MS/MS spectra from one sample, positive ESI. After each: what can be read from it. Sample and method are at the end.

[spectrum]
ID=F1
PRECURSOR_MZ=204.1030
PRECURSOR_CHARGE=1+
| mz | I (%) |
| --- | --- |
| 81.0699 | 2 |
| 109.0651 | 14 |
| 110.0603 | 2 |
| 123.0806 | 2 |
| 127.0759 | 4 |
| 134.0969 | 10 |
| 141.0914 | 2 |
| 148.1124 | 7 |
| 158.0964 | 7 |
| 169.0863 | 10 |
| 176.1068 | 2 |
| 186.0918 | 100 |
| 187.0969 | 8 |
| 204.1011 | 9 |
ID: C12H14NO2+; most likely C12H13NO2 as [M+H]+. No structure assigned. Retention time: 3.0 min.
Fragment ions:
109.0651 C7H9O+ (loss of C5H5NO)
127.0759 C7H11O2+ (loss of C5H3N)
134.0969 C9H12N+ (loss of C3H2O2)
148.1124 C10H14N+ (loss of C2O2)
158.0964 C11H12N+ (loss of CH2O2)
186.0918 C12H12NO+ (loss of H2O)
204.1011 C12H14NO2+ (precursor)
Structure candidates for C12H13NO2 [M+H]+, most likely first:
3-[(phenylamino)methylidene]pentane-2,4-dione, CC(=O)C(=CNc1ccccc1)C(C)=O: 25%
something else: 75%

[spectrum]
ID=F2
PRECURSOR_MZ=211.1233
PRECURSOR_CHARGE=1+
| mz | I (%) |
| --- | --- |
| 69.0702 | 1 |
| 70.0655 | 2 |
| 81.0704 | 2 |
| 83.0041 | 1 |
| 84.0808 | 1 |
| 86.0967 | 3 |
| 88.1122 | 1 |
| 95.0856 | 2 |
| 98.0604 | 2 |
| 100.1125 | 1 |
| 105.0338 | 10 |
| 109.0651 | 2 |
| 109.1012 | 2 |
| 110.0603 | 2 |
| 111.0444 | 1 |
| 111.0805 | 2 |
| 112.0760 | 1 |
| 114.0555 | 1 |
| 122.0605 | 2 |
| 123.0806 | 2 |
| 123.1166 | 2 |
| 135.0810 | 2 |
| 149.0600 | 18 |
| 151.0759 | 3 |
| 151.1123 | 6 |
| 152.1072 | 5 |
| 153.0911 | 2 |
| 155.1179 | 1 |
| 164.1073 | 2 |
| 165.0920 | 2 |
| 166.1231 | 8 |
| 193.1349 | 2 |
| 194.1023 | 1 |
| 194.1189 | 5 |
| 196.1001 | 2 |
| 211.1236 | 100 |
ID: Ion formula probably C14H15N2+. This spectrum alone may not be enough to confirm it. Retention time: 2.9 min.

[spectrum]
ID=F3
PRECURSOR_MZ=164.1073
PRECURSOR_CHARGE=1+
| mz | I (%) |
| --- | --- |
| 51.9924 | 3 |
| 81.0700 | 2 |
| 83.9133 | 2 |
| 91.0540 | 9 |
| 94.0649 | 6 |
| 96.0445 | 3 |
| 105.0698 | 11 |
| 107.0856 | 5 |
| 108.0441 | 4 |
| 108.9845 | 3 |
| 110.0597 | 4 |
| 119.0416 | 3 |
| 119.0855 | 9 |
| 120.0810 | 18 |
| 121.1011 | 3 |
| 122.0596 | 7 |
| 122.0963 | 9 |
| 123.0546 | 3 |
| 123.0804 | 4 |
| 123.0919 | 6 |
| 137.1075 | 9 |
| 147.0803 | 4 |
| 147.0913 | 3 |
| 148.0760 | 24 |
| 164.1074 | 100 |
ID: C10H14NO+; most likely C10H13NO as [M+H]+. No structure assigned. Retention time: 3.0 min.
Fragment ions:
81.0700 C6H9+ (loss of C4H5NO)
91.0540 C7H7+ (loss of C3H7NO)
94.0649 C6H8N+ (loss of C4H6O)
96.0445 C5H6NO+ (loss of C5H8)
105.0698 C8H9+ (loss of C2H5NO)
107.0856 C8H11+ (loss of C2H3NO)
108.0441 C6H6NO+ (loss of C4H8)
110.0597 C6H8NO+ (loss of C4H6)
119.0855 C9H11+ (loss of CH3NO)
120.0810 C8H10N+ (loss of C2H4O)
121.1011 C9H13+ (loss of HNCO)
122.0596 C7H8NO+ (loss of C3H6)
122.0963 C8H12N+ (loss of C2H2O)
123.0804 C8H11O+ (loss of C2H3N)
147.0803 C10H11O+ (loss of NH3)
148.0760 C9H10NO+ (loss of CH4)
164.1074 C10H14NO+ (precursor)

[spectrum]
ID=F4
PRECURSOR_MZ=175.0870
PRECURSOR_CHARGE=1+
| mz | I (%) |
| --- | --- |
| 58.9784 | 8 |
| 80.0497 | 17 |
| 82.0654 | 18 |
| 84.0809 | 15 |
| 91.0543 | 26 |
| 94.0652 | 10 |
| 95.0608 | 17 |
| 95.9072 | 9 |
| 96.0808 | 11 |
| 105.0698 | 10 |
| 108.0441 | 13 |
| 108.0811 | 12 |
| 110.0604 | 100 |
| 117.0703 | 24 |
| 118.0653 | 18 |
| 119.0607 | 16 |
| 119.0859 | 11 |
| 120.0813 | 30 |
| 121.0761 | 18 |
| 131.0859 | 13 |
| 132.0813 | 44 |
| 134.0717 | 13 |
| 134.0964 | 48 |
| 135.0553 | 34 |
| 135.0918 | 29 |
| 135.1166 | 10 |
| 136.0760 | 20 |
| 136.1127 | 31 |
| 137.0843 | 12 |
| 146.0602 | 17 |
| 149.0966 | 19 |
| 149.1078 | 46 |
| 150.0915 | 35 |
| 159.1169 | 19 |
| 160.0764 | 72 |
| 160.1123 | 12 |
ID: Ion formula probably C10H11N2O+. Retention time: 3.0 min.
Fragment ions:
80.0497 C5H6N+ (loss of C5H5NO)
82.0654 C5H8N+ (loss of C5H3NO)
91.0543 C7H7+ (loss of C3H4N2O)
94.0652 C6H8N+ (loss of C4H3NO)
95.0608 C5H7N2+ (loss of C5H4O)
105.0698 C8H9+ (loss of C2H2N2O)
108.0441 C6H6NO+ (loss of C4H5N)
108.0811 C7H10N+ (loss of C3HNO)
110.0604 C6H8NO+ (loss of C4H3N)
117.0703 C9H9+ (loss of CH2N2O)
118.0653 C8H8N+ (loss of C2H3NO)
119.0607 C7H7N2+ (loss of C3H4O)
119.0859 C9H11+ (loss of CN2O)
120.0813 C8H10N+ (loss of C2HNO)
121.0761 C7H9N2+ (loss of C3H2O)
132.0813 C9H10N+ (loss of HNCO)
135.0553 C7H7N2O+ (loss of C3H4)
136.0760 C8H10NO+ (loss of C2HN)
146.0602 C9H8NO+ (loss of CH3N)

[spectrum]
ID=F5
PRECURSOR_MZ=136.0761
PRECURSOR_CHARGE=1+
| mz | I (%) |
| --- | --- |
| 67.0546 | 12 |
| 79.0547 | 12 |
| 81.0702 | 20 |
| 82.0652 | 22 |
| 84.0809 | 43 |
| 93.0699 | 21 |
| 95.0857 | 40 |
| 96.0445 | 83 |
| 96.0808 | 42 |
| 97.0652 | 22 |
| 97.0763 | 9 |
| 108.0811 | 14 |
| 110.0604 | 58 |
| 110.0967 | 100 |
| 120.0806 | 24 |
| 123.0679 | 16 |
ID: Ion formula probably C8H10NO+. Retention time: 2.9 min.
Fragment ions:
67.0546 C5H7+ (loss of C3H3NO)
79.0547 C6H7+ (loss of C2H3NO)
81.0702 C6H9+ (loss of C2HNO)
82.0652 C5H8N+ (loss of C3H2O)
93.0699 C7H9+ (loss of HNCO)
96.0445 C5H6NO+ (loss of C3H4)
97.0652 C6H9O+ (loss of C2HN)
108.0811 C7H10N+ (loss of CO)
110.0604 C6H8NO+ (loss of C2H2)
123.0679 C7H9NO+•

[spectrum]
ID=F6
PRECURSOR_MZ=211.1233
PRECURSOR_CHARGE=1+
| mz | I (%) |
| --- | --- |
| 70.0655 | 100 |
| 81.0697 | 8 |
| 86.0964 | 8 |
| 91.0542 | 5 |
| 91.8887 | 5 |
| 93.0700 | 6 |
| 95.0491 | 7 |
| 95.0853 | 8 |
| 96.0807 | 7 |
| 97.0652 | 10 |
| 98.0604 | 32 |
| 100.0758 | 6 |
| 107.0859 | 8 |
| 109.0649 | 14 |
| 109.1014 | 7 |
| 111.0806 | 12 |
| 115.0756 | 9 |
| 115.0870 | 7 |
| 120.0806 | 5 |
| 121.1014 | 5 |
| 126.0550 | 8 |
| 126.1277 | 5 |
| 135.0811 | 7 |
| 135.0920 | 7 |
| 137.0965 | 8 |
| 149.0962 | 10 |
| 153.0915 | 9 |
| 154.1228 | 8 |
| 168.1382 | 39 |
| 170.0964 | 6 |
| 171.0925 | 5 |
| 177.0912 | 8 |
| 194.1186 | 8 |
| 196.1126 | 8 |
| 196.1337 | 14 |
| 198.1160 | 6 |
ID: Ion formula probably C14H15N2+. This spectrum alone may not be enough to confirm it. Much of the strong signal is not assigned to this ion. Retention time: 2.9 min.

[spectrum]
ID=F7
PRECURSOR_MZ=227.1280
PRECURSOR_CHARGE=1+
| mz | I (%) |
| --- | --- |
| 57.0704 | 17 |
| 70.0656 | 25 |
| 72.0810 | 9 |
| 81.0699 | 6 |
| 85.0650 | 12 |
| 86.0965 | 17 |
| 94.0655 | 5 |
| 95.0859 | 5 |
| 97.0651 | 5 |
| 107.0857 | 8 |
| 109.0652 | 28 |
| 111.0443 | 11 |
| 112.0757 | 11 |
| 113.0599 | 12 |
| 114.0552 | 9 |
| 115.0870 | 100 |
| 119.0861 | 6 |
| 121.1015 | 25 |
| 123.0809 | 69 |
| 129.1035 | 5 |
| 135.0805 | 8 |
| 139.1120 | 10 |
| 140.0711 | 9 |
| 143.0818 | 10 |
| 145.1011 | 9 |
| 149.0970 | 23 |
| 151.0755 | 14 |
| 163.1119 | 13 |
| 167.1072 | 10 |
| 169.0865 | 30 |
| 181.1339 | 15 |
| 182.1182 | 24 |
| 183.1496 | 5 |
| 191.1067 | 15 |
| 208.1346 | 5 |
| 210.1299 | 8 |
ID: Precursor loses 2 H2O to 191.1067, C2H4O2 to 167.1072, CH2O2 + H2O to 163.1119. Fragments with one fitting formula: 169.0865 C9H13O3+, 167.1072 C10H15O2+, 163.1119 C11H15O+, 149.0970 C10H13O+, 139.1120 C9H15O+, 135.0805 C9H11O+, 123.0809 C8H11O+, 121.1015 C9H13+, 119.0861 C9H11+, 113.0599 C6H9O2+, 111.0443 C6H7O2+, 109.0652 C7H9O+, 107.0857 C8H11+, 97.0651 C6H9O+, 94.0655 C6H8N+, 86.0965 C5H12N+, 85.0650 C5H9O+, 81.0699 C6H9+, 72.0810 C4H10N+, 70.0656 C4H8N+, 57.0704 C4H9+. Possible markers: 86.0965 (leucine or isoleucine immonium), 70.0656 (proline immonium). Retention time: 3.0 min.

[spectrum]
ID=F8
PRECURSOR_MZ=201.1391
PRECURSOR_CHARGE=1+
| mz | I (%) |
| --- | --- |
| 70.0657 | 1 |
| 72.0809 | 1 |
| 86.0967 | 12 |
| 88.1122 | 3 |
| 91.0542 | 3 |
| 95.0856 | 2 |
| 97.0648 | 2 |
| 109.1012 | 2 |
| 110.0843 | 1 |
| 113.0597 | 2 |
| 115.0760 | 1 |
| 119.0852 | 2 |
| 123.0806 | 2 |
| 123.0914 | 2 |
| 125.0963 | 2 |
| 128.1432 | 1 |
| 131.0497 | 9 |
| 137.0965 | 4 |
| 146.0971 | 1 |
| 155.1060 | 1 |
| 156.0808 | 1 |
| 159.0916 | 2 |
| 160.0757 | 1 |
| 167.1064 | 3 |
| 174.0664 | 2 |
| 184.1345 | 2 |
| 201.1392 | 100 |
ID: Composition C13H17N2+; not identified further. This scan alone may not settle the call. Retention time: 2.9 min.

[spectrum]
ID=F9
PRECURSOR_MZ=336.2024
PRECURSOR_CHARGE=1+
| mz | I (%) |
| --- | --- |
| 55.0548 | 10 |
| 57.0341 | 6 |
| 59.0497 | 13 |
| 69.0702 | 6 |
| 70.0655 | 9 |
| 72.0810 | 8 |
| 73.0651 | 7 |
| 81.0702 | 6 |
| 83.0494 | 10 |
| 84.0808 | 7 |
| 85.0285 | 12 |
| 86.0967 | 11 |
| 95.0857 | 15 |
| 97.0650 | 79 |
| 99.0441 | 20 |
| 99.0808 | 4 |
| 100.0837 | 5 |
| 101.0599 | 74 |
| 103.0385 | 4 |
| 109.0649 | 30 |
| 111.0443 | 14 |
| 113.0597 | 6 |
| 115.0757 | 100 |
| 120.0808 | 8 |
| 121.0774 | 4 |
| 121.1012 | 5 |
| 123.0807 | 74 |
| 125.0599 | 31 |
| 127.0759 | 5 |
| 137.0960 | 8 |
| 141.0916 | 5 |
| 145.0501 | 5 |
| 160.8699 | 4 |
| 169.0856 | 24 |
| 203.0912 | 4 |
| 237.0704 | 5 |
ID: C15H30NO7+; most likely C15H26O7 as [M+NH4]+. No structure assigned. Retention time: 3.0 min.
Fragment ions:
55.0548 C4H7+
57.0341 C3H5O+
59.0497 C3H7O+
69.0702 C5H9+
73.0651 C4H9O+
81.0702 C6H9+
83.0494 C5H7O+
85.0285 C4H5O2+
95.0857 C7H11+
97.0650 C6H9O+
99.0441 C5H7O2+
99.0808 C6H11O+
101.0599 C5H9O2+
109.0649 C7H9O+
111.0443 C6H7O2+
113.0597 C6H9O2+
115.0757 C6H11O2+
121.1012 C9H13+
123.0807 C8H11O+
125.0599 C7H9O2+
127.0759 C7H11O2+
137.0960 C9H13O+
141.0916 C8H13O2+
145.0501 C6H9O4+
169.0856 C9H13O3+
203.0912 C9H15O5+

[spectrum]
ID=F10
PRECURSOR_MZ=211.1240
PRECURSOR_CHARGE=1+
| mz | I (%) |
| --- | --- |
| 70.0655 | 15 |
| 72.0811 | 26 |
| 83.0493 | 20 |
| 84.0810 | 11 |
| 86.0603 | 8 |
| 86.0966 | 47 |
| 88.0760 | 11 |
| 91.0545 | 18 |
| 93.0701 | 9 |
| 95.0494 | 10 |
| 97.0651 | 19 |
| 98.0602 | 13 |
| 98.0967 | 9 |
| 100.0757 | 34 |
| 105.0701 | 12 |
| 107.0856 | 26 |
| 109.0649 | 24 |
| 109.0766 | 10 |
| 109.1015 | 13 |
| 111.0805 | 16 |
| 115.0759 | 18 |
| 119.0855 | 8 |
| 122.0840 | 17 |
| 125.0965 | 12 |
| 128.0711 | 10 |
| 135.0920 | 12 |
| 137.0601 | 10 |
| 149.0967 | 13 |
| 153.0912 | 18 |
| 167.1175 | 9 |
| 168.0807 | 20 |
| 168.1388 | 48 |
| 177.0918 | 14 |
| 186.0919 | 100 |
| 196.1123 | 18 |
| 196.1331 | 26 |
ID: Fragments with one fitting formula: 119.0855 C9H11+, 109.1015 C8H13+, 107.0856 C8H11+, 105.0701 C8H9+, 93.0701 C7H9+, 91.0545 C7H7+, 88.0760 C4H10NO+, 86.0966 C5H12N+, 72.0811 C4H10N+. Possible markers: 91.0545 (benzyl or tropylium), 86.0966 (leucine or isoleucine immonium). Retention time: 3.0 min.

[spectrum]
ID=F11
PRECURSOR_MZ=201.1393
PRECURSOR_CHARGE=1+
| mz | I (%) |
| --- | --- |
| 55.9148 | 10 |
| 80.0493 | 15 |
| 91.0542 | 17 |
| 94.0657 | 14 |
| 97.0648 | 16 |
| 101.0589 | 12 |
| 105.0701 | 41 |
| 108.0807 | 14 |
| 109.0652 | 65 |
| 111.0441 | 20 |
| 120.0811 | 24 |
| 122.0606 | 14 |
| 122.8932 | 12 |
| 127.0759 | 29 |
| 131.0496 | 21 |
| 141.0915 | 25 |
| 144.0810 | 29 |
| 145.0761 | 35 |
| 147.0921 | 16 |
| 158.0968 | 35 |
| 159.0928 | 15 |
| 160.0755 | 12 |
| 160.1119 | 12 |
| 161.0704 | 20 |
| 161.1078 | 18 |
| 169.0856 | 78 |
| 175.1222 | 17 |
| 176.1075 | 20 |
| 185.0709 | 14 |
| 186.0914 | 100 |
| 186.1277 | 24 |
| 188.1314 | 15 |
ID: Precursor loses C3H6 to 159.0928, C4H8 to 145.0761. Fragments with one fitting formula: 161.1078 C10H13N2+, 160.1119 C11H14N+, 158.0968 C11H12N+, 147.0921 C9H11N2+, 145.0761 C9H9N2+, 144.0810 C10H10N+, 120.0811 C8H10N+, 108.0807 C7H10N+, 105.0701 C8H9+, 94.0657 C6H8N+, 91.0542 C7H7+, 80.0493 C5H6N+. Possible markers: 120.0811 (phenylalanine immonium), 91.0542 (benzyl or tropylium). Retention time: 3.0 min.

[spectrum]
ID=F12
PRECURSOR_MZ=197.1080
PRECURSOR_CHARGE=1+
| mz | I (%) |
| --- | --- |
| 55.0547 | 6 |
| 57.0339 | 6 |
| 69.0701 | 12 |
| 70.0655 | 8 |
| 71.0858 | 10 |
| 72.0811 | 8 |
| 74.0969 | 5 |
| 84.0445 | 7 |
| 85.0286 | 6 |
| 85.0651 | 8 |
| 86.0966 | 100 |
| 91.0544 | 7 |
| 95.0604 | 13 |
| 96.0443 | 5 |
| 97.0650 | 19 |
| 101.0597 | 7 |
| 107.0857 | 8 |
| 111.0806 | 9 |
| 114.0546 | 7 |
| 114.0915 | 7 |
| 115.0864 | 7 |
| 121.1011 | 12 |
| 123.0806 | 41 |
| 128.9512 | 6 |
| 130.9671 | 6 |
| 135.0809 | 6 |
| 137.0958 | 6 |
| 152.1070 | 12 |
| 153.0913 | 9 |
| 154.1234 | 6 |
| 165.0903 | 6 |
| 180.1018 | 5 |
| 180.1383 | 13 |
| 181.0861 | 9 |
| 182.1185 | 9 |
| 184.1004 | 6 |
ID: Ion formula probably C13H13N2+. Another ion of the same compound would help confirm this. Retention time: 3.0 min.

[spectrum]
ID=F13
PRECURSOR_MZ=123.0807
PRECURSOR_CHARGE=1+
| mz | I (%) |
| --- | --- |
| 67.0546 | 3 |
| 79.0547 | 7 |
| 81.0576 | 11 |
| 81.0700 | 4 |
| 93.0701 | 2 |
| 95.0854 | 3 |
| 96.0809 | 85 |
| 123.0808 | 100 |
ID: C8H11O+; most likely C8H10O as [M+H]+. No structure assigned. Retention time: 3.0 min.

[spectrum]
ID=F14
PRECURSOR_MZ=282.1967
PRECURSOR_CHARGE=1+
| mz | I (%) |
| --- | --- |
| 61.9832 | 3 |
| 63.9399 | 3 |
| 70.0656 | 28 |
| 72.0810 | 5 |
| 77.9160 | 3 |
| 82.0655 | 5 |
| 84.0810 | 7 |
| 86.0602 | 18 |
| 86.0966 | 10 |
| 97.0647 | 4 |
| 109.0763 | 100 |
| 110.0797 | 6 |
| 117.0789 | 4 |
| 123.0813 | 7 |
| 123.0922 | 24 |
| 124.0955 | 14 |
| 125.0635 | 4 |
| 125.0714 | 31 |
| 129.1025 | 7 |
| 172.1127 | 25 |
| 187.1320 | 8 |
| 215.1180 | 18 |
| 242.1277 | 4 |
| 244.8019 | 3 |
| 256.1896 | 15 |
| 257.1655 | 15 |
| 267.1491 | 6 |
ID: C18H24N3+; most likely C18H23N3 as [M+H]+. No structure assigned. Retention time: 3.0 min.
Fragment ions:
70.0656 C4H8N+
72.0810 C4H10N+
82.0655 C5H8N+
84.0810 C5H10N+
86.0966 C5H12N+
109.0763 C6H9N2+
123.0922 C7H11N2+
172.1127 C12H14N+

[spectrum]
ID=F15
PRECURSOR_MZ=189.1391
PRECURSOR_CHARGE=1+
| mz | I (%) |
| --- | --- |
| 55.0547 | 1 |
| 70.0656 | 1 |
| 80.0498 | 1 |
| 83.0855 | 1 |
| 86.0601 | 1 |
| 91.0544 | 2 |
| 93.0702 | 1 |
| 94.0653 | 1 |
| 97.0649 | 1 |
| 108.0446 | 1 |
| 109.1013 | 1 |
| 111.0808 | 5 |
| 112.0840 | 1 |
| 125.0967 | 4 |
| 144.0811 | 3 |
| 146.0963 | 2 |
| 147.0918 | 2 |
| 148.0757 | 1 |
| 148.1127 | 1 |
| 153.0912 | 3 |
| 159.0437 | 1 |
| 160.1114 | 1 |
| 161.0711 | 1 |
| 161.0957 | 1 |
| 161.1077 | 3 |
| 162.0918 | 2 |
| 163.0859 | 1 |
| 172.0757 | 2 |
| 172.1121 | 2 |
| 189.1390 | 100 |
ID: Ion formula probably C12H17N2+. This scan alone may not settle the call. Retention time: 2.9 min.

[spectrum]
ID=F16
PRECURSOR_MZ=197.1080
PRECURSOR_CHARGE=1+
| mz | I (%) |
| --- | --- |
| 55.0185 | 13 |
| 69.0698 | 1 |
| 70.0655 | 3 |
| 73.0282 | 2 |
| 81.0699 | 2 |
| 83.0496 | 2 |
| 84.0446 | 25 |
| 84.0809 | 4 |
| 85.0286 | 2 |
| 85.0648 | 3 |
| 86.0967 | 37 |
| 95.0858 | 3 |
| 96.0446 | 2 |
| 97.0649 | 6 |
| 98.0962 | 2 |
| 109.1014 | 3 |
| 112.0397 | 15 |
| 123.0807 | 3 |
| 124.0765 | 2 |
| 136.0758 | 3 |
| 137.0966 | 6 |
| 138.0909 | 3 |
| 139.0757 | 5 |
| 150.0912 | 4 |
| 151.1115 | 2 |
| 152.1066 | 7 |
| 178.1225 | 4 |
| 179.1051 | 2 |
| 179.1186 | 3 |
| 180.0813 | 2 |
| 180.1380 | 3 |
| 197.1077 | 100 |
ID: Ion formula probably C13H13N2+. Another ion of the same compound would help confirm this. Retention time: 3.0 min.

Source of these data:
Species: Homo sapiens
MS platform: Q Exactive
Sample: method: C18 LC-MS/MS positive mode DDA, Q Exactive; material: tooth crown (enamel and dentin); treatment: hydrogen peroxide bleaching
Data set: phase 3 300 human teeth samples
Keywords: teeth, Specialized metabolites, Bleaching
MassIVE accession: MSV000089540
